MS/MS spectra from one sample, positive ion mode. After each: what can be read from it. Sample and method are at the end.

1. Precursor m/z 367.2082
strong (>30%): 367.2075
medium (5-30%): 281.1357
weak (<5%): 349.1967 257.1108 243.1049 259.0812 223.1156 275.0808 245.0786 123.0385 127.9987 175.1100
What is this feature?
Best ion formula, uncertain: C18H32NaO6+. Retention 238 s.

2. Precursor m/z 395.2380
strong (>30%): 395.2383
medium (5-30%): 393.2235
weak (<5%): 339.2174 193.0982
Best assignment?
Best ion formula, uncertain: C20H36NaO6+. Retention 256 s.

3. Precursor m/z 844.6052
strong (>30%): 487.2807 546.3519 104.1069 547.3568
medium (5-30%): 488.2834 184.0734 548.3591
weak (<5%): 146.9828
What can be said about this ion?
Best ion formula, uncertain: C46H87NO10P+. This spectrum alone may not be enough to confirm it. Confidence 0.71. Retention 437 s.
Peak formulas, by exact mass: m/z 104.1069 C5H14NO+ | m/z 146.9828 C4H4O4P+ | m/z 184.0734 C12H10NO+ | m/z 487.2807 C25H44O7P+ | m/z 546.3519 C28H53NO7P+

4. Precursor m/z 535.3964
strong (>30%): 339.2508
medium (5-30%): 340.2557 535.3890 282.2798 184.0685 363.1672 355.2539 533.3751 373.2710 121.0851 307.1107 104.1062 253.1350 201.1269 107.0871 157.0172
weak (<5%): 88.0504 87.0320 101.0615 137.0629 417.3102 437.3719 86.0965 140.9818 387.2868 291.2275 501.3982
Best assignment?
By mass alone: 121.0851 C5H13O3+, 104.1062 C5H14NO+. Retention 479 s.

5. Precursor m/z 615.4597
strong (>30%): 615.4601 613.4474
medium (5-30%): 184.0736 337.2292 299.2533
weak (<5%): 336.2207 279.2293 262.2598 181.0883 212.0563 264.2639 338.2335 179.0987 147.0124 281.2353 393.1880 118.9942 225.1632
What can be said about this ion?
Best ion formula, uncertain: C36H64NaO6+. This spectrum alone may not be enough to confirm it. Retention 508 s.

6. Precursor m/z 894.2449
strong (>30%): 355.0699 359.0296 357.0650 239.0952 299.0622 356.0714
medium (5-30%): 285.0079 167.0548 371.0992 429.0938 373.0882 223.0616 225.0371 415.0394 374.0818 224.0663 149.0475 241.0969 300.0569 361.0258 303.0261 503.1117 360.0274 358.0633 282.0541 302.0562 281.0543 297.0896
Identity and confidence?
Reads as siloxane background ion. Confidence 0.95. Retention 604 s.

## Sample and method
Organism or sample type: Homo sapiens
Acquired on: maXis
Sample metadata: material: plasma
Dataset: S aureus infection biomarkers
Tags: GNPS, Metabolomics, plasma, human
Accession: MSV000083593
